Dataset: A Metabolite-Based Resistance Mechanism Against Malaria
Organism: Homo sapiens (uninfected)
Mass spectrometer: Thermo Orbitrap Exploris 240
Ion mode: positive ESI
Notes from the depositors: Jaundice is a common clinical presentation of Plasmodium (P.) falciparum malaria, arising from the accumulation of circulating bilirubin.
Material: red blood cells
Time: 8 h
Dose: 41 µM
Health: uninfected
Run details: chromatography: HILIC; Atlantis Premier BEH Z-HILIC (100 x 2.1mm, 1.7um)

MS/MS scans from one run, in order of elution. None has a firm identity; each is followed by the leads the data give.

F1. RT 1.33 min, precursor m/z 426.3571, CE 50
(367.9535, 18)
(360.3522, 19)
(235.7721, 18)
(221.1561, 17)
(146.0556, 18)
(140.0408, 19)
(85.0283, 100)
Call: Best ion formula, uncertain: C25H48NO4+. Some main peaks are unassigned, so the spectrum may be mixed.

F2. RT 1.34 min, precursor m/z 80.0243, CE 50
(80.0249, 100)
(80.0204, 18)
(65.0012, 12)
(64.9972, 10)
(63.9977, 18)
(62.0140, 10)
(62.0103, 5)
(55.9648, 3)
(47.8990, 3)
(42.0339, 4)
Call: The ion is C2H7OS+. What was isolated is the M+1 isotope of that ion.

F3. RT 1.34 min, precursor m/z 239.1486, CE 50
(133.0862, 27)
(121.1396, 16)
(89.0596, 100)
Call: C10H23O6+; most likely C10H22O6 as [M+H]+. No structure assigned.
Structure candidates for C10H22O6 [M+H]+, most likely first: 46% pentaethylene glycol, OCCOCCOCCOCCOCCO | 54% not listed
Peak formulas, by exact mass: 89.0596 C4H9O2+ (loss of C6H14O4) | 133.0862 C6H13O3+ (loss of C4H10O3)

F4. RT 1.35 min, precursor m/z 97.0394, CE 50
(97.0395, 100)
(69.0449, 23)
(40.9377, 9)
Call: C4H5N2O+; most likely C4H4N2O as [M+H]+. No structure assigned. A better scan would help confirm this.
Structure candidates for C4H4N2O [M+H]+, most likely first: 29% Pyrimidone, Oc1ncccn1 | 71% not listed
Peak formulas, by exact mass: 69.0449 C3H5N2+ (loss of CO) | 97.0395 precursor

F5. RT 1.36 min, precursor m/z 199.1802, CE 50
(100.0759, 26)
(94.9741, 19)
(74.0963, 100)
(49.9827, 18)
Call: C11H23N2O+; most likely C11H22N2O as [M+H]+. No structure assigned. Class: Organic carbonic acids and derivatives.
Structure candidates for C11H22N2O [M+H]+, most likely first: 37% 3-cyclohexyl-1,1-diethylurea, CCN(CC)C(=O)NC1CCCCC1 | 63% not listed
Peak formulas, by exact mass: 74.0963 C4H12N+ (loss of C7H11NO) | 100.0759 C5H10NO+ (loss of C6H13N)

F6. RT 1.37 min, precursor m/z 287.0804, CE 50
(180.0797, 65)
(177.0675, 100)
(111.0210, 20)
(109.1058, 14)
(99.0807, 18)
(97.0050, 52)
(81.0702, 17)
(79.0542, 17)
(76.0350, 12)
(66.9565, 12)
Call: Best ion formula, uncertain: C9H21O6P2+.
Structure candidates for C9H20O6P2 [M+H]+, most likely first: 37% CCC1(COP(C)(=O)OC)COP(C)(=O)OC1 | 63% not listed
Peak formulas, by exact mass: 79.0542 C6H7+ | 81.0702 C6H9+ | 97.0050 CH6O3P+ (loss of C8H15O3P) | 99.0807 C6H11O+ (loss of C3H10O5P2) | 111.0210 C2H8O3P+ (loss of C7H13O3P) | 177.0675 C7H14O3P+ (loss of C2H7O3P)

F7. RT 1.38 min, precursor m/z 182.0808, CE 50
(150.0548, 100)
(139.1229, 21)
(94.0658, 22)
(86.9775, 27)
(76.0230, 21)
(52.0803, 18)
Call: C9H12NO3+; most likely C9H11NO3 as [M+H]+. No structure assigned. A better scan would help confirm this.
Peak formulas, by exact mass: 94.0658 C6H8N+ (loss of C3H4O3) | 150.0548 C8H8NO2+ (loss of CH4O)

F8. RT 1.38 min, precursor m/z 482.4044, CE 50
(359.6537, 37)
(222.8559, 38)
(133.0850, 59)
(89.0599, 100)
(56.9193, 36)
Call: C25H56NO7+; most likely C25H52O7 as [M+NH4]+. No structure assigned. Class: Organooxygen compounds. A better scan would help confirm this.
Structure candidates for C25H52O7 [M+NH4]+, most likely first: 46% CCCCCCCCCCCCCOCCOCCOCCOCCOCCOCCO | 3% CC(C)CCCCCCCCCCOCCOCCOCCOCCOCCOCCO | 51% not listed

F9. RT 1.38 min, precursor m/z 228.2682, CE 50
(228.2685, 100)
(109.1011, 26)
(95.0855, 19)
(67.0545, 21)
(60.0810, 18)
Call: The ion is C15H34N+. The spectrum may be mixed.

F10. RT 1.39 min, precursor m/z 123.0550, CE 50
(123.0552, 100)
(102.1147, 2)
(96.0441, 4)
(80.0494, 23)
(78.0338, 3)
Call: [M+H]+ of C6H6N2O; probably Nicotinamide, NC(=O)c1cccnc1 or a near isomer. Class: Pyridines and derivatives.
Structure candidates for C6H6N2O [M+H]+, most likely first: 44% Nicotinamide, NC(=O)c1cccnc1 | 56% not listed
Peak formulas, by exact mass: 78.0338 C5H4N+ (loss of CH3NO) | 80.0494 C5H6N+ (loss of HNCO) | 96.0441 C5H6NO+ (loss of HCN) | 123.0552 precursor

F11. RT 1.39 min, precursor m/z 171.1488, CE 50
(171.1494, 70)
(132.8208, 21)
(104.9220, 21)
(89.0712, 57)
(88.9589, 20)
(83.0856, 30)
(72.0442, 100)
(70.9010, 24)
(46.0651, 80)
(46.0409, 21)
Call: Likely 3-Cyclohexyl-1,1-dimethylurea, CN(C)C(=O)NC1CCCCC1 (C9H18N2O, [M+H]+). Class: Organic carbonic acids and derivatives.
Structure candidates for C9H18N2O [M+H]+, most likely first: 88% 3-Cyclohexyl-1,1-dimethylurea, CN(C)C(=O)NC1CCCCC1 | 12% not listed
Peak formulas, by exact mass: 46.0651 C2H8N+ (loss of C7H11NO) | 72.0442 C3H6NO+ (loss of C6H13N) | 83.0856 C6H11+ from *C1CCCCC1 | 89.0712 C3H9N2O+ (loss of C6H10) | 171.1494 precursor

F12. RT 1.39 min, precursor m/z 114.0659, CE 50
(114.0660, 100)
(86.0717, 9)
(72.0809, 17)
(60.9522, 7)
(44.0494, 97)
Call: Likely Creatinine, CN1CC(=O)NC1=N (C4H7N3O, [M+H]+). Class: Carboxylic acids and derivatives.
Structure candidates for C4H7N3O [M+H]+, most likely first: 86% Creatinine, CN1CC(=O)NC1=N | 14% not listed
Peak formulas, by exact mass: 44.0494 C2H6N+ (loss of C2H2N2O) | 86.0717 C3H8N3+ (loss of CO) | 114.0660 precursor

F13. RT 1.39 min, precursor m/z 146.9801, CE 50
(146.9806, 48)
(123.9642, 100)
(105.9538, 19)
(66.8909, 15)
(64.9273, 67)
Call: Reads as inorganic or metal-containing ion.

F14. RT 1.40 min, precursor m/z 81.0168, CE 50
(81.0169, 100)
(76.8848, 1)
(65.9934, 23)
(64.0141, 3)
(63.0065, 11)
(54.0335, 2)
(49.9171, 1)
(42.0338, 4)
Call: Precursor loses H2O to 63.0065. Fragments with one fitting formula: 42.0338 C2H4N+.

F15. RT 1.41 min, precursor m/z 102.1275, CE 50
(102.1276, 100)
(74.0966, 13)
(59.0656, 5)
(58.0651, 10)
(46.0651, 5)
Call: [M+H]+ of C6H15N; a weak lead is Triethylamine, CCN(CC)CC or something close to it. Class: Organonitrogen compounds.
Structure candidates for C6H15N [M+H]+, most likely first: 47% Triethylamine, CCN(CC)CC | 53% not listed
Peak formulas, by exact mass: 46.0651 C2H8N+ (loss of C4H8) | 58.0651 C3H8N+ (loss of C3H8) | 74.0966 C4H12N+ (loss of C2H4) | 102.1276 precursor

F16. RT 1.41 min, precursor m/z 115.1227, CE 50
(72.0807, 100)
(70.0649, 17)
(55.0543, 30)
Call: C6H15N2+; most likely C6H14N2 as [M+H]+. No structure assigned.
Structure candidates for C6H14N2 [M+H]+, most likely first: 5% 2,4,5-trimethylimidazolidine, CC1NC(C)C(C)N1 | 4% 2-methyl-1,3-diazepane, CC1NCCCCN1 | 4% N'-ethenylbutane-1,4-diamine, C=CNCCCCN | 3% 2-(aziridin-1-yl)-2-methylpropan-1-amine, CC(C)(CN)N1CC1 | 84% not listed
Peak formulas, by exact mass: 55.0543 C4H7+ (loss of C2H8N2) | 70.0649 C4H8N+ (loss of C2H7N) | 72.0807 C4H10N+ (loss of C2H5N)

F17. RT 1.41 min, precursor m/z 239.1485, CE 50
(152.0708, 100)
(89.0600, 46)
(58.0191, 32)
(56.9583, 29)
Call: Best ion formula, uncertain: C10H23O6+. Possibly formed in the source. Some main peaks are unassigned, so the spectrum may be mixed.

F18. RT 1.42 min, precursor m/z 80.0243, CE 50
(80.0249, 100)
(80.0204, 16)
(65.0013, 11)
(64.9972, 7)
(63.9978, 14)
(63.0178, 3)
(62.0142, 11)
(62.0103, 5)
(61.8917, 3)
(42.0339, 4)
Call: The ion is C2H7OS+. What was isolated is the M+1 isotope of that ion.

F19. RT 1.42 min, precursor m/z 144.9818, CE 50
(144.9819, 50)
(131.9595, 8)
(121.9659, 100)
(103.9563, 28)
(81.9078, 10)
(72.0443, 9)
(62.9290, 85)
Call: Reads as inorganic or metal-containing ion. A better scan would help confirm this.
